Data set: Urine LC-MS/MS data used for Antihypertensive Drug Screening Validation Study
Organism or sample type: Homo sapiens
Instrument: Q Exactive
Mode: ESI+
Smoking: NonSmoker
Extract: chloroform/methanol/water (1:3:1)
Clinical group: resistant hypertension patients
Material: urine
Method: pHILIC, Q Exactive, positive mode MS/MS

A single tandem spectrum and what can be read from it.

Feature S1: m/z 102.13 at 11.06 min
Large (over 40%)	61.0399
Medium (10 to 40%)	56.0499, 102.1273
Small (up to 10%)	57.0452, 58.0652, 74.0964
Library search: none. No confident formula.
